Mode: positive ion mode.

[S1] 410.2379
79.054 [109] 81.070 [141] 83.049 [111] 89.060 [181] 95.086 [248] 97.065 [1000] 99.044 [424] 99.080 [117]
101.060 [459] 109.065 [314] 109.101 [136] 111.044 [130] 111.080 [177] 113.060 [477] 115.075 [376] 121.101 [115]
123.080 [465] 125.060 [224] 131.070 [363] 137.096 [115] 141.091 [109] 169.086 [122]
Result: Likely formula C18H32O9 ([M+NH4]+, ion C18H36NO9+). RT = 6.0 min.
Assigned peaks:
  79.054 C6H7+
  81.070 C6H9+
  83.049 C5H7O+
  89.060 C4H9O2+
  95.086 C7H11+
  97.065 C6H9O+
  99.044 C5H7O2+
  99.080 C6H11O+
  101.060 C5H9O2+
  109.065 C7H9O+
  109.101 C8H13+
  111.044 C6H7O2+
  111.080 C7H11O+
  113.060 C6H9O2+
  115.075 C6H11O2+
  125.060 C7H9O2+
  131.070 C6H11O3+
  141.091 C8H13O2+
  169.086 C9H13O3+

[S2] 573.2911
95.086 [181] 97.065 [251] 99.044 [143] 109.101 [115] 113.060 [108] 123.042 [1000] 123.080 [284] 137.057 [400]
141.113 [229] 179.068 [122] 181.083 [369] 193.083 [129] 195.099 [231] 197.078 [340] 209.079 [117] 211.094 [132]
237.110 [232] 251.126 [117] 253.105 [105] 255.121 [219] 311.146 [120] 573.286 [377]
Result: Low-mass fragments fit 141.113 C6H13N4+, 113.060 C6H9O2+, 109.101 C8H13+, 99.044 C5H7O2+, 97.065 C6H9O+, 95.086 C7H11+. RT = 6.1 min

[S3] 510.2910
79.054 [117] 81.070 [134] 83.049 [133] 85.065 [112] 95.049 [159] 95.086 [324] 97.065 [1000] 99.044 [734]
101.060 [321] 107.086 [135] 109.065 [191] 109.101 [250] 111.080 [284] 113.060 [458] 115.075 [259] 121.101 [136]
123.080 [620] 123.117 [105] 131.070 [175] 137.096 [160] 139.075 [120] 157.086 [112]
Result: Ranked ion formulas (unconfirmed): C23H44NO11+ 0.84. Assuming C23H44NO11+: fragment formulas: 157.086 C8H13O3+, 139.075 C8H11O2+, 131.070 C6H11O3+, 123.117 C9H15+, 115.075 C6H11O2+, 113.060 C6H9O2+, 111.080 C7H11O+, 109.101 C8H13+, 109.065 C7H9O+, 107.086 C8H11+, 101.060 C5H9O2+, 99.044 C5H7O2+, 97.065 C6H9O+, 95.086 C7H11+, 95.049 C6H7O+, 85.065 C5H9O+, 83.049 C5H7O+, 81.070 C6H9+, 79.054 C6H7+. RT = 6.1 min

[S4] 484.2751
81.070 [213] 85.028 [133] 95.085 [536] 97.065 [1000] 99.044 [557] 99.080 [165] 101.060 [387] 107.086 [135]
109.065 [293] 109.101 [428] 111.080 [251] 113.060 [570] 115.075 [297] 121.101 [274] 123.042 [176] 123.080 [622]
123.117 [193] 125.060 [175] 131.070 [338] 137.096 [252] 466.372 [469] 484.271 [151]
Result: Ion formula probably C21H42NO11+. RT = 6.1 min.
Assigned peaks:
  81.070 C6H9+
  85.028 C4H5O2+
  95.085 C7H11+
  97.065 C6H9O+
  99.044 C5H7O2+
  99.080 C6H11O+
  101.060 C5H9O2+
  107.086 C8H11+
  109.065 C7H9O+
  109.101 C8H13+
  111.080 C7H11O+
  113.060 C6H9O2+
  115.075 C6H11O2+
  123.117 C9H15+
  125.060 C7H9O2+
  131.070 C6H11O3+
  484.271 C21H42NO11+ (precursor)

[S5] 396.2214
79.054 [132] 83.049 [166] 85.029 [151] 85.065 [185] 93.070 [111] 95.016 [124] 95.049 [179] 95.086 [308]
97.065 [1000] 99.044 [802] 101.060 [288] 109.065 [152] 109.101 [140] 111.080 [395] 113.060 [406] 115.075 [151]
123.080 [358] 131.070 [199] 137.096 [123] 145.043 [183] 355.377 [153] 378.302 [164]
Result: Ion formula probably C17H34NO9+. This ion alone may not settle the call. RT = 6.2 min.
Assigned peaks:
  79.054 C6H7+
  83.049 C5H7O+
  85.029 C4H5O2+
  85.065 C5H9O+
  93.070 C7H9+
  95.049 C6H7O+
  95.086 C7H11+
  97.065 C6H9O+
  99.044 C5H7O2+
  101.060 C5H9O2+
  109.065 C7H9O+
  109.101 C8H13+
  111.080 C7H11O+
  113.060 C6H9O2+
  115.075 C6H11O2+
  131.070 C6H11O3+

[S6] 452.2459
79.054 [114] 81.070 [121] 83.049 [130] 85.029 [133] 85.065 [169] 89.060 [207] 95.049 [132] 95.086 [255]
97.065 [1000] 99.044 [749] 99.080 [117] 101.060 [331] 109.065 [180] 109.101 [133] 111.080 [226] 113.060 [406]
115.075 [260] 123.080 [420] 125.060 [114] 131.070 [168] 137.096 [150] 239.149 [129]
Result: Low-mass fragments fit 131.070 C6H11O3+, 125.060 C7H9O2+, 115.075 C6H11O2+, 113.060 C6H9O2+, 111.080 C7H11O+, 109.101 C8H13+, 109.065 C7H9O+, 101.060 C5H9O2+, 99.080 C6H11O+, 99.044 C5H7O2+, 97.065 C6H9O+, 95.086 C7H11+, 95.049 C6H7O+, 89.060 C4H9O2+, 85.065 C5H9O+, 85.029 C4H5O2+, 83.049 C5H7O+, 81.070 C6H9+, 79.054 C6H7+. Ranked ion formulas (unconfirmed): C24H38NO5S+ 0.48. RT = 6.2 min

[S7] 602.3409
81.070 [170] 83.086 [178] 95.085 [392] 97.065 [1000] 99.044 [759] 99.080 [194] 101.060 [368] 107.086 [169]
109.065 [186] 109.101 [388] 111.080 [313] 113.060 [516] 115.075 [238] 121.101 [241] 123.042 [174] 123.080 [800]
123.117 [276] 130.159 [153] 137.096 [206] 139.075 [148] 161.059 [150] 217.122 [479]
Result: Low-mass fragments fit 130.159 C8H20N+, 123.117 C9H15+, 115.075 C6H11O2+, 113.060 C6H9O2+, 111.080 C7H11O+, 109.101 C8H13+, 109.065 C7H9O+, 107.086 C8H11+, 101.060 C5H9O2+, 99.080 C6H11O+, 99.044 C5H7O2+, 97.065 C6H9O+, 95.085 C7H11+, 83.086 C6H11+, 81.070 C6H9+. Ranked ion formulas (unconfirmed): C30H49N3NaO8+ 0.09. RT = 6.3 min

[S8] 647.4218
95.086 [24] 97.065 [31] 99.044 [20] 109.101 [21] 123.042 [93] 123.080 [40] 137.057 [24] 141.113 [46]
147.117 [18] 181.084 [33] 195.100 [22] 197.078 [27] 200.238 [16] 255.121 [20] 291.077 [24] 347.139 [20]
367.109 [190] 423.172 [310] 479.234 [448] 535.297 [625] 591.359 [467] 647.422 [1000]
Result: Mass differences fit C4H8 to 591.359. Low-mass fragments fit 141.113 C6H13N4+, 97.065 C6H9O+. RT = 6.3 min

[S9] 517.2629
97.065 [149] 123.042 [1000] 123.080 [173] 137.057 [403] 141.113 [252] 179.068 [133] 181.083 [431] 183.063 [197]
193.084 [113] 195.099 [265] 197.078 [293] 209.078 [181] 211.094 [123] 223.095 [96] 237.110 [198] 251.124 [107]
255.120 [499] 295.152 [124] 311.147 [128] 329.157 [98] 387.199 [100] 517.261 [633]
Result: Ion formula probably C23H42NaO11+. This ion alone may not settle the call. RT = 6.4 min.
Assigned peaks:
  97.065 C6H9O+
  137.057 C6H10NaO2+
  179.068 C8H12NaO3+
  181.083 C8H14NaO3+
  183.063 C7H12NaO4+
  193.084 C9H14NaO3+
  195.099 C9H16NaO3+
  197.078 C8H14NaO4+
  209.078 C9H14NaO4+
  211.094 C9H16NaO4+
  237.110 C11H18NaO4+
  251.124 C12H20NaO4+
  255.120 C11H20NaO5+
  295.152 C14H24NaO5+
  311.147 C14H24NaO6+
  329.157 C14H26NaO7+
  387.199 C17H32NaO8+
  517.261 C23H42NaO11+ (precursor)

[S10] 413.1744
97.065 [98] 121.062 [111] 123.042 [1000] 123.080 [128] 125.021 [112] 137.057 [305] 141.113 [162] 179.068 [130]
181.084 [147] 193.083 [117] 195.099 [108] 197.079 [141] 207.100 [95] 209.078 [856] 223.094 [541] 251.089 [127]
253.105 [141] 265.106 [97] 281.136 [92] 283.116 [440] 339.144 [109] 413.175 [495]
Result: Low-mass fragments fit 141.113 C6H13N4+, 97.065 C6H9O+. RT = 6.5 min

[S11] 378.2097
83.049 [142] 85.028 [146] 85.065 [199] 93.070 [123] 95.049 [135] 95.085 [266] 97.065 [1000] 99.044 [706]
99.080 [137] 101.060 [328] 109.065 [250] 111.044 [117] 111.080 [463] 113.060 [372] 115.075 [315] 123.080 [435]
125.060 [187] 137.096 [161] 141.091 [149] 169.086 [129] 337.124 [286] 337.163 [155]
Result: Ranked ion formulas (unconfirmed): C21H32NO3S+ 0.72. Top candidate: [M+H]+ of C21H31NO3S. Assuming C21H32NO3S+: main product ions: 169.086 C9H13O3+, 141.091 C8H13O2+, 125.060 C7H9O2+, 115.075 C6H11O2+, 113.060 C6H9O2+, 111.080 C7H11O+, 111.044 C6H7O2+, 109.065 C7H9O+, 101.060 C5H9O2+, 99.080 C6H11O+, 99.044 C5H7O2+, 97.065 C6H9O+, 95.085 C7H11+, 95.049 C6H7O+, 93.070 C7H9+, 85.065 C5H9O+, 85.028 C4H5O2+, 83.049 C5H7O+. RT = 6.5 min

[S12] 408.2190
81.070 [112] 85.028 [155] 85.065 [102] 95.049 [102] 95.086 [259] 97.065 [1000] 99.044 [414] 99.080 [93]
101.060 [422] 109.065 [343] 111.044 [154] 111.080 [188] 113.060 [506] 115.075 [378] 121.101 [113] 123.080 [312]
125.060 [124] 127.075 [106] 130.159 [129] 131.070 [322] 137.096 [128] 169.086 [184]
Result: Low-mass fragments fit 131.070 C6H11O3+, 130.159 C8H20N+, 127.075 C7H11O2+, 125.060 C7H9O2+, 115.075 C6H11O2+, 113.060 C6H9O2+, 111.080 C7H11O+, 111.044 C6H7O2+, 109.065 C7H9O+, 101.060 C5H9O2+, 99.080 C6H11O+, 99.044 C5H7O2+, 97.065 C6H9O+, 95.086 C7H11+, 95.049 C6H7O+, 85.065 C5H9O+, 85.028 C4H5O2+, 81.070 C6H9+. Ranked ion formulas (unconfirmed): C22H34NO4S+ 0.34. RT = 6.6 min

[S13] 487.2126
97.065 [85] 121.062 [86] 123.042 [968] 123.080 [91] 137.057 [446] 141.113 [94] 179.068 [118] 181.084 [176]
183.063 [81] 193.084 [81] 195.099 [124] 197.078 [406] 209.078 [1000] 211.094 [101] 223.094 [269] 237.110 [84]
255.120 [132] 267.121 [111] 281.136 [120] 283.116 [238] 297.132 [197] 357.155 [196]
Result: Low-mass fragments fit 141.113 C6H13N4+, 97.065 C6H9O+. Ranked ion formulas (unconfirmed): C23H31N6O4S+ 0.12. RT = 6.6 min

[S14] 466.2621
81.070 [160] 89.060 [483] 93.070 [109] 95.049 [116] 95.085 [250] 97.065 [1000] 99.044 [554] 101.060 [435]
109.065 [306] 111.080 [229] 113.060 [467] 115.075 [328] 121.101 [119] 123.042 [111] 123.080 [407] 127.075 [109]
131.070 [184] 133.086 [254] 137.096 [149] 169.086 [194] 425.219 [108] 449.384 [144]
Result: Ranked ion formulas (unconfirmed): C25H40NO5S+ 0.81. Assuming C25H40NO5S+: assigned ions: 169.086 C9H13O3+, 131.070 C6H11O3+, 127.075 C7H11O2+, 115.075 C6H11O2+, 113.060 C6H9O2+, 111.080 C7H11O+, 109.065 C7H9O+, 101.060 C5H9O2+, 99.044 C5H7O2+, 97.065 C6H9O+, 95.085 C7H11+, 95.049 C6H7O+, 93.070 C7H9+, 81.070 C6H9+. RT = 6.6 min

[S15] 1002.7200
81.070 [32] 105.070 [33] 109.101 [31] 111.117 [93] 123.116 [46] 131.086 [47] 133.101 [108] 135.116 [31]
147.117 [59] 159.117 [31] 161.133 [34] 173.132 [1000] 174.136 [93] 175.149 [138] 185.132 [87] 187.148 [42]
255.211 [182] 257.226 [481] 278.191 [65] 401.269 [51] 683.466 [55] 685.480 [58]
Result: Ion formula probably C65H96NO7+. RT = 6.7 min.
Assigned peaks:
  111.117 C8H15+
  123.116 C9H15+
  131.086 C10H11+
  133.101 C10H13+
  147.117 C11H15+
  173.132 C13H17+
  175.149 C13H19+
  185.132 C14H17+
  187.148 C14H19+
  255.211 C19H27+
  257.226 C19H29+
  278.191 C20H24N+
  401.269 C25H37O4+
  683.466 C45H63O5+
  685.480 C45H65O5+

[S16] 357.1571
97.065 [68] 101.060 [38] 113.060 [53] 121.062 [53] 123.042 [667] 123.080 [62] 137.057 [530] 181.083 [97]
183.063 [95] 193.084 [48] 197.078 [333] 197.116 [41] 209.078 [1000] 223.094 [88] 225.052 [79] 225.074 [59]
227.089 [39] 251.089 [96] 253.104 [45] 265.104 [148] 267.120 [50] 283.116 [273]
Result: Low-mass fragments fit 113.060 C6H9O2+, 97.065 C6H9O+. RT = 6.7 min

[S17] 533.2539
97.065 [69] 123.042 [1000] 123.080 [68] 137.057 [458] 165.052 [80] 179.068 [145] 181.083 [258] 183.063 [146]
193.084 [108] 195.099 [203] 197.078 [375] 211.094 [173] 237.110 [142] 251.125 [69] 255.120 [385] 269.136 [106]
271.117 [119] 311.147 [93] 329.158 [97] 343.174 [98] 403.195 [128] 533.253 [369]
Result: Low-mass fragments fit 97.065 C6H9O+. Ranked ion formulas (unconfirmed): C27H42NaO7S+ 0.24. RT = 6.8 min

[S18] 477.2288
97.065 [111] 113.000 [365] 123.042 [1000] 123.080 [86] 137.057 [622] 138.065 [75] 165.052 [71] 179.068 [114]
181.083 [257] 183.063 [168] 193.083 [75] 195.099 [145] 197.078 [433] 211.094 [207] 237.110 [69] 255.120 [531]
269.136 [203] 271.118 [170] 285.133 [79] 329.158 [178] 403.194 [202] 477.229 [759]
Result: Ion formula probably C20H38NaO11+. RT = 6.8 min.
Assigned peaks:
  97.065 C6H9O+
  137.057 C6H10NaO2+
  165.052 C7H10NaO3+
  179.068 C8H12NaO3+
  181.083 C8H14NaO3+
  183.063 C7H12NaO4+
  193.083 C9H14NaO3+
  195.099 C9H16NaO3+
  197.078 C8H14NaO4+
  211.094 C9H16NaO4+
  237.110 C11H18NaO4+
  255.120 C11H20NaO5+
  269.136 C12H22NaO5+
  329.158 C14H26NaO7+
  403.194 C17H32NaO9+
  477.229 C20H38NaO11+ (precursor)

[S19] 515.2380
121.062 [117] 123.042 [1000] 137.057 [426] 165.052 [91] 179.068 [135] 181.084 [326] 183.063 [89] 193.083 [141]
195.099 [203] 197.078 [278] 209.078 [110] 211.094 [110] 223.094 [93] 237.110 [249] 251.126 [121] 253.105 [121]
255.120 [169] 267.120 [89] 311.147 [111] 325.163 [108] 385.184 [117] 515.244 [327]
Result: Ranked ion formulas (unconfirmed): C23H41NaO9P+ 0.09. RT = 6.8 min

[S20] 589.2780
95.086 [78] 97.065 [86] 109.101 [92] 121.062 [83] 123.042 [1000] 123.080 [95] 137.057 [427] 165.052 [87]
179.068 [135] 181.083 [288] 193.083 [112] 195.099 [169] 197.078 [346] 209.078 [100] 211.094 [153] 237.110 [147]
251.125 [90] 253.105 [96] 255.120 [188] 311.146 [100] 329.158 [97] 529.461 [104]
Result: Low-mass fragments fit 109.101 C8H13+, 97.065 C6H9O+, 95.086 C7H11+. Ranked ion formulas (unconfirmed): C33H42NaO8+ 0.19. RT = 6.9 min

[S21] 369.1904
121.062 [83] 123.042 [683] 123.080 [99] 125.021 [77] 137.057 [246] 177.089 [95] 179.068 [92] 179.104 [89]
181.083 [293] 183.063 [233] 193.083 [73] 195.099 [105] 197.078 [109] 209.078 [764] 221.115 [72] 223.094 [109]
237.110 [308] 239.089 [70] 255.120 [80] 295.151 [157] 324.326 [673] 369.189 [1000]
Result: Likely formula C17H30O7 ([M+Na]+, ion C17H30NaO7+). RT = 6.9 min.
Assigned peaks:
  121.062 C6H10NaO+
  125.021 C4H6NaO3+
  137.057 C6H10NaO2+
  177.089 C9H14NaO2+
  179.068 C8H12NaO3+
  179.104 C9H16NaO2+
  181.083 C8H14NaO3+
  183.063 C7H12NaO4+
  193.083 C9H14NaO3+
  195.099 C9H16NaO3+
  197.078 C8H14NaO4+
  209.078 C9H14NaO4+
  221.115 C11H18NaO3+
  223.094 C10H16NaO4+
  237.110 C11H18NaO4+
  239.089 C10H16NaO5+
  255.120 C11H20NaO5+
  295.151 C14H24NaO5+
  369.189 C17H30NaO7+ (precursor)

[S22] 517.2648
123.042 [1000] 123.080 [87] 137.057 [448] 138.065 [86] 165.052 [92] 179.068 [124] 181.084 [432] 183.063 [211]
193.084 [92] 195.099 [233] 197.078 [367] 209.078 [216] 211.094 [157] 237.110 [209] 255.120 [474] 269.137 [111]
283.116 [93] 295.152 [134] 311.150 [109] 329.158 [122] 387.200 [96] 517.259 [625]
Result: Unassigned. RT = 6.9 min

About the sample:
Instrument: Q Exactive
Run type: pooled QC
Method: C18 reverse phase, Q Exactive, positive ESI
Study: Lab ETNP 2017 and 2018
Keywords: DOM, marine metabolomes
